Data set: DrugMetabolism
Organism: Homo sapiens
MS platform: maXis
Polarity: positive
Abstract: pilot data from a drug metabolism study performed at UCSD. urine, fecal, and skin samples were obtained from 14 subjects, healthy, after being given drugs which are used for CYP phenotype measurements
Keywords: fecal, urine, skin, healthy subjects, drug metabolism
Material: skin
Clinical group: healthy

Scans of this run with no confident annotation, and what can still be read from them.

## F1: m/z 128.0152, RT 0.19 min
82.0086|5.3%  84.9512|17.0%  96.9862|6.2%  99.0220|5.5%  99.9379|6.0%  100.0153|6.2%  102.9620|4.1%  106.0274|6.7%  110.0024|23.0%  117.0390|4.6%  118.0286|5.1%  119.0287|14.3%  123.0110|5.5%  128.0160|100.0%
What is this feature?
Ion formula C5H6NOS+; adduct and structure open. A better scan would help confirm this.

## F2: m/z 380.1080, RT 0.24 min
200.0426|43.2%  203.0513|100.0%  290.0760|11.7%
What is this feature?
Mass differences fit C6H12O6 to 200.0426. Formula candidates: C16H18N3O8+, score 0.45. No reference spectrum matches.

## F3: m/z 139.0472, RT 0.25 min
93.0403|1.9%[C3H6N2Na+ (CH2O2 lost)]  121.0357|40.7%[C4H6N2NaO+ (H2O lost)]  122.0406|1.8%  139.0471|100.0%[C4H8N2NaO2+ precursor]
Annotation?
Ion formula probably C4H8N2NaO2+. Confidence 0.60.

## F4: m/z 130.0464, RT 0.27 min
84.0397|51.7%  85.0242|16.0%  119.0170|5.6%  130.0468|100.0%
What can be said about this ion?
Ion formula C3H9NNaO3+; adduct and structure open. A better scan would help confirm this.

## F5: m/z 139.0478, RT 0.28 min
121.0363|40.1%[C4H6N2NaO+ (H2O lost)]  122.0384|2.2%  139.0474|100.0%[C4H8N2NaO2+ precursor]
Which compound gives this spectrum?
Ion formula C4H8N2NaO2+; adduct and structure open. A better scan would help confirm this. Confidence 0.97.

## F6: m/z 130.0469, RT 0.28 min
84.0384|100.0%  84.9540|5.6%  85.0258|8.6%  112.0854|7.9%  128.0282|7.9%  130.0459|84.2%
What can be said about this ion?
Ion formula C3H9NNaO3+; adduct and structure open. A better scan would help confirm this.

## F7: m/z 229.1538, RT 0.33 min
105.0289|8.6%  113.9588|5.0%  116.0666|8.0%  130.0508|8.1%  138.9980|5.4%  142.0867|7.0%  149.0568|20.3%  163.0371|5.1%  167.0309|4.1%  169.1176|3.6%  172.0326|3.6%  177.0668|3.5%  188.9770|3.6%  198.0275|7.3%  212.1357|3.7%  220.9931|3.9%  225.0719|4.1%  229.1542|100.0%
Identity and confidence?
Ion formula probably C11H21N2O3+. The call may need more than this one scan.

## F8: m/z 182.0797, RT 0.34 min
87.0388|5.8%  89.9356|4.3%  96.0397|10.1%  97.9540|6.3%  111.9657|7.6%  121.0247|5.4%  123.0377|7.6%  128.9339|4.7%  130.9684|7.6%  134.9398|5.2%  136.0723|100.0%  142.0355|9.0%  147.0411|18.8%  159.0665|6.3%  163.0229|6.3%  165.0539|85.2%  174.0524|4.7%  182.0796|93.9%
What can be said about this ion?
Ion formula C9H12NO3+; adduct and structure open. A better scan would help confirm this.

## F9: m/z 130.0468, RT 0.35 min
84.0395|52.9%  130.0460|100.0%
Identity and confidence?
Ion formula C3H9NNaO3+; adduct and structure open. A better scan would help confirm this.

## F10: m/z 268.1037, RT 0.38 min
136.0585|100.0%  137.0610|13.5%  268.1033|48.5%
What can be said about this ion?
Tentatively Adenosine, Nc1ncnc2c1ncn2C1OC(CO)C(O)C1O or a related isomer (C10H13N5O4, [M+H]+). A better scan would help confirm this. Confidence 0.61.
Possible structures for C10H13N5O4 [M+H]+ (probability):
  30% Adenosine, Nc1ncnc2c1ncn2C1OC(CO)C(O)C1O
  70% none of these

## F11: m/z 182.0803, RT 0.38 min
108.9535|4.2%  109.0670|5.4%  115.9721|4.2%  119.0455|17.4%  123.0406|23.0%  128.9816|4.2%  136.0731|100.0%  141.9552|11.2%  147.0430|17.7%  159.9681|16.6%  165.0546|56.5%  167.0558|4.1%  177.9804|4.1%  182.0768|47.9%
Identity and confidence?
Ion formula C9H12NO3+; adduct and structure open. A better scan would help confirm this.

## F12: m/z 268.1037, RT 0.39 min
136.0588|100.0%[C4H10NO4+ (C6H4N4 lost)]  137.0588|6.5%  268.1041|55.5%[C10H14N5O4+ precursor]
What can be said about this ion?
[M+H]+ of C10H13N5O4, probably Adenosine, Nc1ncnc2c1ncn2C1OC(CO)C(O)C1O. Confidence 0.82.
Possible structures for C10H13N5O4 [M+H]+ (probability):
  82% Adenosine, Nc1ncnc2c1ncn2C1OC(CO)C(O)C1O
  18% none of these

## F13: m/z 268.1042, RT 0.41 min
136.0584|100.0%  137.0450|4.3%[C5H5N4O+ (C5H9NO3 lost)]  137.0641|11.8%  268.1030|53.8%[C10H14N5O4+ precursor]
What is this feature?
Likely formula C10H13N5O4 ([M+H]+, ion C10H14N5O4+). A better scan would help confirm this. Confidence 0.85.
Possible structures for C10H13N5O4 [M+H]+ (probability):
  14% Adenosine, Nc1ncnc2c1ncn2C1OC(CO)C(O)C1O
  3% 2-(hydroxymethyl)-5-(2-imino-1H-purin-9-yl)oxolane-3,4-diol, N=c1nc2c(c[nH]1)ncn2C1OC(CO)C(O)C1O
  83% none of these

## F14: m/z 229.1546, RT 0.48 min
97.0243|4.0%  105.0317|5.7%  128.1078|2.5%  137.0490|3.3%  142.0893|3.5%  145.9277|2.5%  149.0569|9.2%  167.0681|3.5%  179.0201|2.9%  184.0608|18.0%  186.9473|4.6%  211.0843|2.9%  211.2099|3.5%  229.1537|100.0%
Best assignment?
Ion formula probably C11H21N2O3+. The call may need more than this one scan.

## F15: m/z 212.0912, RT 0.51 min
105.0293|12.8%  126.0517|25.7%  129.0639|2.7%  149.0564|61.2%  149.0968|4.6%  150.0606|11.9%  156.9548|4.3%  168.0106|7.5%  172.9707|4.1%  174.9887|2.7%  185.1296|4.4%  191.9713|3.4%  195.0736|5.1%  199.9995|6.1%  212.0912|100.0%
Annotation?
Likely formula C10H10O4 ([M+NH4]+, ion C10H14NO4+).

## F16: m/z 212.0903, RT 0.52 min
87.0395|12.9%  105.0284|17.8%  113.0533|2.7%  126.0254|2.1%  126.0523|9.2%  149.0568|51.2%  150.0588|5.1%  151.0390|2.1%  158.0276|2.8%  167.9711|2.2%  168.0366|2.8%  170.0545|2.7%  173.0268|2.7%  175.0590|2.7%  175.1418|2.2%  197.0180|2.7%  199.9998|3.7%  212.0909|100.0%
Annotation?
Likely formula C10H10O4 ([M+NH4]+, ion C10H14NO4+).

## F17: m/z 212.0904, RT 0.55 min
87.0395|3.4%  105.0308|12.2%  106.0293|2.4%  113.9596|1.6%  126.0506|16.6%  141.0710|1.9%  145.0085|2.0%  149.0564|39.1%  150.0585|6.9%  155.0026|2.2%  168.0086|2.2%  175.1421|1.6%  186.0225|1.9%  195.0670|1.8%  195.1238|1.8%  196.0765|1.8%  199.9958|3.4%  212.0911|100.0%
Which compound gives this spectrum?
Likely formula C10H10O4 ([M+NH4]+, ion C10H14NO4+).

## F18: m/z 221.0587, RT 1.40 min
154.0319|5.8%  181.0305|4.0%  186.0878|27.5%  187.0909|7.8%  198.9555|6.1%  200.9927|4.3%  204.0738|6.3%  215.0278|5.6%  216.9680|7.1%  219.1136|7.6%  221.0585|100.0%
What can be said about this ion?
Ion formula C10H10ClN4+; adduct and structure open. A better scan would help confirm this.

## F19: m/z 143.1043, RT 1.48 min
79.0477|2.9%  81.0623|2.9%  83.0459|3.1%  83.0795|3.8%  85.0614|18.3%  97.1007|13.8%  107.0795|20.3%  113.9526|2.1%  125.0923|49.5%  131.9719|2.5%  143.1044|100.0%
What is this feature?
Ion formula probably C6H16NaO2+. This ion alone may not settle the call.

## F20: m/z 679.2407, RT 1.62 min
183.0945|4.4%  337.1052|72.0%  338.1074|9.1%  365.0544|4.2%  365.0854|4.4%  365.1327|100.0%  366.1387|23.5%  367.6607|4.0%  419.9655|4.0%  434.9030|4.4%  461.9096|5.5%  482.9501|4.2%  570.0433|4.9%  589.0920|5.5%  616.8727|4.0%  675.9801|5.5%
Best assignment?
Ion formula probably C35H35N8O5S+. A better scan would help confirm this. Confidence 0.62.
Possible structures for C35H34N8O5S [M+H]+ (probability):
  9% [C-]#[N+]C(=Cc1cc2c(s1)-c1ccc(N(C)CCOC(=O)NCc3ccc(COc4nc(N)nc5nc[nH]c45)cc3)cc1C2(C)C)C(=O)OC
  4% COC(=O)C(C#N)=Cc1cc2c(s1)-c1ccc(N(C)CCOC(=O)NCc3ccc(COc4nc(N)nc5nc[nH]c45)cc3)cc1C2(C)C
  87% none of these

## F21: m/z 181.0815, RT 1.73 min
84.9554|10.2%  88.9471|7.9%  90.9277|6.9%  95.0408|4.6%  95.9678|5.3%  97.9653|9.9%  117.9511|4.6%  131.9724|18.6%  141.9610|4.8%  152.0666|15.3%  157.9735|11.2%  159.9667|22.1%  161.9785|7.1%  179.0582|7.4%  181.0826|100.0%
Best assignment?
Reads as inorganic or metal-containing ion. A better scan would help confirm this. Confidence 0.62.

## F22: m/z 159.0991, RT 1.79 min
81.0639|6.2%  95.0792|14.9%  97.0592|14.9%  106.9865|9.6%  118.9410|5.3%  123.0769|18.3%  128.9395|5.6%  141.0557|6.5%  141.0892|100.0%[C6H14NaO2+ (H2O lost)]  146.9642|13.6%
Best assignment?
Ion formula probably C6H16NaO3+. This ion alone may not settle the call. Confidence 0.66.

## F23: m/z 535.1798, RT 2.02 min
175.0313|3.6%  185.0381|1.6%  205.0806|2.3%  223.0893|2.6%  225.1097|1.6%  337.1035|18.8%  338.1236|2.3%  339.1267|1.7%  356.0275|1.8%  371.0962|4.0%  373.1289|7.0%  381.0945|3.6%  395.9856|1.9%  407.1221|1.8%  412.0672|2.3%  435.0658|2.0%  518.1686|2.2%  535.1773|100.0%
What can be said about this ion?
Ion formula probably C25H26F3N4O6+. Confidence 0.57.

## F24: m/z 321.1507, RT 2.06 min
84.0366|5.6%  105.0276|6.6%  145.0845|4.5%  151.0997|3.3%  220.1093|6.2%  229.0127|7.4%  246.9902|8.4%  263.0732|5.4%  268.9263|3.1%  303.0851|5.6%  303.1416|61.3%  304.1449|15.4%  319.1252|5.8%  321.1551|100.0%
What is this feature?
Formula: undetermined. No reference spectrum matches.

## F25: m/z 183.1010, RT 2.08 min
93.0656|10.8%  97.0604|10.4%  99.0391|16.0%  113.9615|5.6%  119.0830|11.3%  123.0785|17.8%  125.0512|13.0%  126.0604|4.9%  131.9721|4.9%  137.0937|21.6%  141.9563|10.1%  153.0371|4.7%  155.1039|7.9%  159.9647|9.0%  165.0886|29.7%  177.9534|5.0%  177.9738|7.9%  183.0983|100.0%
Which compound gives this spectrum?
Mass differences fit H2O to 165.0886, C2H4O2 to 123.0785. Formula: undetermined. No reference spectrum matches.
